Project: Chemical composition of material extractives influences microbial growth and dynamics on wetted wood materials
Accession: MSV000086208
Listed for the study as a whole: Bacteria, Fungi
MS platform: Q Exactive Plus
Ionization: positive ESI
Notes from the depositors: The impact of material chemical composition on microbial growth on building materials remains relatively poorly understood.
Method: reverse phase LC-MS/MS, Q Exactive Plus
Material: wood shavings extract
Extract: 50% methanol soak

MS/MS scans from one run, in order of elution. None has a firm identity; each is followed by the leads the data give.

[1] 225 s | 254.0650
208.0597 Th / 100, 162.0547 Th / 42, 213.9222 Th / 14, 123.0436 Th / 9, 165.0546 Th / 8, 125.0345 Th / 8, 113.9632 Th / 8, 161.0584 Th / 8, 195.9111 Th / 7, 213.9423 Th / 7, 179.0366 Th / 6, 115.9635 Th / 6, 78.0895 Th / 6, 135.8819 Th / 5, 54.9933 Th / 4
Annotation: Precursor loses CH2O2 to 208.0597. Candidate ion formulas, none certain: C11H12NO6+ 0.92. If right, neutral C11H11NO6, [M+H]+. Assuming C11H12NO6+: fragments: 208.0597 C10H10NO4+, 165.0546 C9H9O3+, 162.0547 C9H8NO2+, 123.0436 C7H7O2+. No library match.

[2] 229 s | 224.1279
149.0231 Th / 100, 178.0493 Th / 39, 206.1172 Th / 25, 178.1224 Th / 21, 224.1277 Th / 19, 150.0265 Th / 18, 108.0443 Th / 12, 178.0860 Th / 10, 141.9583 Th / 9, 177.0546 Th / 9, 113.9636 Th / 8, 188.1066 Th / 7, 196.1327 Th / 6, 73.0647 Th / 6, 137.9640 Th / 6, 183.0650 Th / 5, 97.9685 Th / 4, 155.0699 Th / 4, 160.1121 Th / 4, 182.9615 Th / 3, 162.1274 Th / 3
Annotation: Best ion formula, uncertain: C12H18NO3+. Much of the strong signal is not assigned to this ion.

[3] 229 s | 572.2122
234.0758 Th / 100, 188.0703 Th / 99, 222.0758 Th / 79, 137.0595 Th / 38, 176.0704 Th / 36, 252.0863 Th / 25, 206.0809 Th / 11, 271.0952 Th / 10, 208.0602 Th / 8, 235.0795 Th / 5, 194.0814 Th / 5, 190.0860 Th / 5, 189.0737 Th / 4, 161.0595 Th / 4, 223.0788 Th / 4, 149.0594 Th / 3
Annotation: Candidate ion formulas, none certain: C29H34NO11+ 0.50. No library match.

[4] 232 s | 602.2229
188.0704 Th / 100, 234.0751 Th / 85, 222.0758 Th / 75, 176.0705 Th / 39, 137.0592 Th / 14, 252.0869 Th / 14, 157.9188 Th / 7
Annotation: Candidate ion formulas, none certain: C30H36NO12+ 0.48. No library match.

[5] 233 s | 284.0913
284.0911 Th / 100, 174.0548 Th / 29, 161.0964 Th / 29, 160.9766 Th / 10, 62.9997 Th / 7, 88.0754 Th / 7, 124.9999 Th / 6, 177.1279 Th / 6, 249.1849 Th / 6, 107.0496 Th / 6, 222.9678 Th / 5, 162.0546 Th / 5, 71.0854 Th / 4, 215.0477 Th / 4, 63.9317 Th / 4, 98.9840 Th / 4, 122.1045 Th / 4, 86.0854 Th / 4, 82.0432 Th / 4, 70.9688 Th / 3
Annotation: Tentatively Papaveroline, Oc1ccc(Cc2nccc3cc(O)c(O)cc23)cc1O or a related isomer (C16H13NO4, [M+H]+).

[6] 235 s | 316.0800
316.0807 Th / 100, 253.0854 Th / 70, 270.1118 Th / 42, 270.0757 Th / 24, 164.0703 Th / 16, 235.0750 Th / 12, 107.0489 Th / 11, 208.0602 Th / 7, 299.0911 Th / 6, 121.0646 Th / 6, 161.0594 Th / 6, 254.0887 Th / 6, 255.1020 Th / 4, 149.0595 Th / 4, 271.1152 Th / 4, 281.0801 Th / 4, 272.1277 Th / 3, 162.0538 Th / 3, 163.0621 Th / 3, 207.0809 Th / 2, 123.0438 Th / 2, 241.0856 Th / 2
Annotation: Best ion formula, uncertain: C16H14NO6+.

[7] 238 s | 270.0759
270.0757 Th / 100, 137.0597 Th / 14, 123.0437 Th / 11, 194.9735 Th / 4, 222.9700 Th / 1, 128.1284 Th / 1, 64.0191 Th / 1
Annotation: Best ion formula, uncertain: C15H12NO4+.

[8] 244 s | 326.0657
326.0647 Th / 100 precursor, 98.9840 Th / 59, 308.0546 Th / 54 C17H10NO5+ (H2O lost), 280.0610 Th / 14 C16H10NO4+ (CH2O2 lost), 309.0572 Th / 6, 233.0366 Th / 5, 266.0644 Th / 4, 97.0602 Th / 4, 85.0765 Th / 3, 65.0548 Th / 3, 82.9378 Th / 3, 80.0510 Th / 3
Annotation: Best ion formula, uncertain: C17H12NO6+.

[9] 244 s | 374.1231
181.0493 Th / 100 C9H9O4+ (C10H11NO3 lost), 73.0468 Th / 35, 328.1175 Th / 33 C18H18NO5+ (CH2O2 lost), 374.1209 Th / 32 precursor, 123.0439 Th / 18 C7H7O2+, 137.0234 Th / 10 C7H5O3+, 330.1331 Th / 9 C18H20NO5+ (CO2 lost), 182.0524 Th / 8, 287.0079 Th / 7, 178.0860 Th / 7 C10H12NO2+ (C9H8O5 lost), 177.0557 Th / 6, 161.0599 Th / 6 C10H9O2+, 208.9669 Th / 5, 163.0763 Th / 5, 206.0840 Th / 5, 208.0611 Th / 5 C10H10NO4+ (C9H10O3 lost), 75.0433 Th / 5 C3H7O2+, 96.0974 Th / 5, 104.0723 Th / 4, 66.9198 Th / 4, 50.9319 Th / 4
Annotation: C19H20NO7+; most likely C19H19NO7 as [M+H]+. No structure assigned.

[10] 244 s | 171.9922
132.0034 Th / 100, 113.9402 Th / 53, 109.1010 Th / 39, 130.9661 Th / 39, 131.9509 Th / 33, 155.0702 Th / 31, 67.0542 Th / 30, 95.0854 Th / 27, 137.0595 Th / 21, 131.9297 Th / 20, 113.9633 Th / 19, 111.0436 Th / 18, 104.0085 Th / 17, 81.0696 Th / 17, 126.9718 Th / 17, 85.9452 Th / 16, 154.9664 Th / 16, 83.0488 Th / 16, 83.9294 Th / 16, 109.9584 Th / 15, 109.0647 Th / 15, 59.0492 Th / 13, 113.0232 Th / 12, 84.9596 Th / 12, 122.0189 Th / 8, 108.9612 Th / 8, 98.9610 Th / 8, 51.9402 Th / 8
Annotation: Precursor loses NH3 to 154.9664, CH3NO to 126.9718. No formula scored well. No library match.

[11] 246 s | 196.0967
137.0595 Th / 100 C8H9O2+ (C2H5NO lost), 81.0333 Th / 26 C5H5O+ (C5H9NO2 lost), 163.0750 Th / 26, 113.9401 Th / 21, 177.1628 Th / 12, 113.9635 Th / 12, 177.0907 Th / 12, 154.0862 Th / 10 C8H12NO2+ (C2H2O lost), 154.9663 Th / 10, 89.0596 Th / 9 C4H9O2+ (C6H5NO lost), 126.9719 Th / 8, 131.9507 Th / 8, 109.0282 Th / 8 C6H5O2+ (C4H9NO lost), 95.0854 Th / 8 C7H11+ (C3H3NO3 lost), 108.9613 Th / 7, 85.9452 Th / 7, 147.0438 Th / 6 C9H7O2+ (CH7NO lost), 164.0790 Th / 6, 151.0391 Th / 6 C8H7O3+ (C2H7N lost), 91.0541 Th / 5 C7H7+ (C3H7NO3 lost), 109.9586 Th / 5, 81.0697 Th / 5 C6H9+ (C4H5NO3 lost), 180.0293 Th / 5, 83.9296 Th / 5, 107.0855 Th / 4 C8H11+ (C2H3NO3 lost), 121.1009 Th / 4 C9H13+ (CHNO3 lost)
Annotation: [M+H]+ of C10H13NO3; best candidate, uncertain: N-Acetyldopamine, CC(=O)NCCc1ccc(O)c(O)c1. Likely class: Phenols.
Chance of each structure for C10H13NO3 [M+H]+: N-Acetyldopamine, CC(=O)NCCc1ccc(O)c(O)c1 (0.61) | not listed (0.39)

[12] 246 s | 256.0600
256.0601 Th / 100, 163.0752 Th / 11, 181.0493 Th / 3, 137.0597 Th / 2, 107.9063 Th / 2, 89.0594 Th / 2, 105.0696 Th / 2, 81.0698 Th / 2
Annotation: Fragments with one fitting formula: 89.0594 C4H9O2+. No formula scored well. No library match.

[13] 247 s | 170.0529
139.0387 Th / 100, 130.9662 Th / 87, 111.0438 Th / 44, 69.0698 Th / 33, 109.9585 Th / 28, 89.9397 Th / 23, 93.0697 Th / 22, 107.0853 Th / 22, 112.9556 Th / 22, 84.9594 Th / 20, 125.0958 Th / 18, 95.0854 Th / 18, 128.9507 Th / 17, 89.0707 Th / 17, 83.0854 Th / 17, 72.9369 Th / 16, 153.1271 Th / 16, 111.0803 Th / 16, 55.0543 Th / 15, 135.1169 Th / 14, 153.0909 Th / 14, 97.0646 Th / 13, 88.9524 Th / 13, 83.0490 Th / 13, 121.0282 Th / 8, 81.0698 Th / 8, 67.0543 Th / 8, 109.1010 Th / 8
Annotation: Composition C8H9O4+; not identified further. What was isolated is the M+1 isotope of that ion.

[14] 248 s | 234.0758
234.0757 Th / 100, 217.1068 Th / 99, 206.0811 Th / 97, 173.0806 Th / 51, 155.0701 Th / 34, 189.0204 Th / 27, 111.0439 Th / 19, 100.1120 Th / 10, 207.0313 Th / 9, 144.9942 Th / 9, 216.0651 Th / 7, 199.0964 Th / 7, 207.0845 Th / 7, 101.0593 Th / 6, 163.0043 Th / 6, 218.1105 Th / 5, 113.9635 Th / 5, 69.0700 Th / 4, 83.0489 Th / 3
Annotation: C12H12NO4+; most likely C12H11NO4 as [M+H]+. No structure assigned.

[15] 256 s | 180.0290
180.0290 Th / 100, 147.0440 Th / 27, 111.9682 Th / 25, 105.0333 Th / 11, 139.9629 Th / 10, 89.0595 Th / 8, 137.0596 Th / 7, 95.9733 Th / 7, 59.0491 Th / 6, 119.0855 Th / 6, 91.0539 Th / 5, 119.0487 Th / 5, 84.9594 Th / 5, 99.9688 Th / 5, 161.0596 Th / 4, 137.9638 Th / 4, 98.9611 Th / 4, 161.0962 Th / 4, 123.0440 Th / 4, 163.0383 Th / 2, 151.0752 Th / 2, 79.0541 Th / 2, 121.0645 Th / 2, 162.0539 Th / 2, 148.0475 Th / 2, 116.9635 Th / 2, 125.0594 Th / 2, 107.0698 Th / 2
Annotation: No formula scored well. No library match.

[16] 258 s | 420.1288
222.0759 Th / 100 C11H12NO4+ (C9H10O5 lost), 176.0707 Th / 99 C10H10NO2+, 188.0701 Th / 87 C11H10NO2+, 234.0760 Th / 41 C12H12NO4+ (C8H10O5 lost), 149.0233 Th / 19 C8H5O3+, 75.0258 Th / 18, 149.0448 Th / 15 C5H9O5+, 235.0821 Th / 8, 117.0728 Th / 7, 194.0810 Th / 6 C10H12NO3+, 161.0600 Th / 6 C10H9O2+, 190.0863 Th / 5 C11H12NO2+, 208.0610 Th / 5 C10H10NO4+, 252.0877 Th / 4 C12H14NO5+ (C8H8O4 lost), 223.0831 Th / 4, 204.9551 Th / 4, 252.2300 Th / 4, 360.2353 Th / 4, 320.7715 Th / 4, 206.0800 Th / 4 C11H12NO3+, 177.0740 Th / 4, 262.7596 Th / 4
Annotation: Best ion formula, uncertain: C20H22NO9+.

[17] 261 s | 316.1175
253.0856 Th / 100 C16H13O3+ (CH5NO2 lost), 270.1123 Th / 45 C16H16NO3+ (CH2O2 lost), 316.1180 Th / 40 precursor, 270.0763 Th / 24 C15H12NO4+ (C2H6O lost), 235.0748 Th / 22 C16H11O2+ (CH7NO3 lost), 107.0490 Th / 21 C7H7O+, 164.0703 Th / 18 C9H10NO2+ (C8H8O3 lost), 121.0647 Th / 10 C8H9O+ (C9H9NO4 lost), 208.0602 Th / 10 C10H10NO4+ (C7H8O lost), 254.0890 Th / 9, 161.0600 Th / 9 C10H9O2+ (C7H9NO3 lost), 149.0595 Th / 7 C9H9O2+ (C8H9NO3 lost), 163.0624 Th / 6, 207.0800 Th / 6 C15H11O+ (C2H7NO4 lost), 281.0811 Th / 5 C17H13O4+ (H2O + NH3 lost), 299.0907 Th / 5 C17H15O5+ (NH3 lost), 162.0549 Th / 5 C9H8NO2+ (C8H10O3 lost), 255.1021 Th / 4, 176.0701 Th / 3, 123.0440 Th / 3
Annotation: Tentatively O=C(O)C1Cc2cc(O)c(O)cc2C(Cc2ccc(O)cc2)N1 or a related isomer (C17H17NO5, [M+H]+).
Chance of each structure for C17H17NO5 [M+H]+: O=C(O)C1Cc2cc(O)c(O)cc2C(Cc2ccc(O)cc2)N1 (0.24) | O=C(O)C1(Cc2ccc(O)cc2)NCCc2cc(O)c(O)cc21 (in silico) (0.04) | not listed (0.72)

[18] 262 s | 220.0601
220.0600 Th / 100 precursor, 192.0651 Th / 73 C10H10NO3+ (CO lost), 131.0489 Th / 60 C9H7O+ (C2H3NO3 lost), 202.1222 Th / 49, 203.1259 Th / 10, 72.0806 Th / 10, 132.0521 Th / 10, 89.0594 Th / 6, 193.0682 Th / 4, 153.0175 Th / 4 C7H5O4+ (C4H5N lost), 174.0542 Th / 3 C10H8NO2+ (CH2O2 lost), 103.0537 Th / 3 C8H7+ (C3H3NO4 lost), 202.0498 Th / 3 C11H8NO3+ (H2O lost)
Annotation: C11H10NO4+; most likely C11H9NO4 as [M+H]+. No structure assigned.
Chance of each structure for C11H9NO4 [M+H]+: 4-hydroxy-8-methoxyquinoline-2-carboxylic acid, COc1cccc2c(O)cc(C(=O)O)nc12 (0.12) | not listed (0.88)

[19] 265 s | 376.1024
137.0596 Th / 100 C8H9O2+, 330.0970 Th / 49 C17H16NO6+ (CH2O2 lost), 179.0342 Th / 25 C9H7O4+ (C9H11NO4 lost), 252.0509 Th / 22 C11H10NO6+ (C7H8O2 lost), 207.0292 Th / 22 C10H7O5+ (C8H11NO3 lost), 165.0183 Th / 12 C8H5O4+, 123.0440 Th / 9 C7H7O2+, 225.0377 Th / 8 C10H9O6+ (C8H9NO2 lost), 181.0498 Th / 7 C9H9O4+ (C9H9NO4 lost), 208.0588 Th / 6, 177.0531 Th / 6, 195.0311 Th / 6, 211.9640 Th / 6
Annotation: Best ion formula, uncertain: C18H18NO8+.
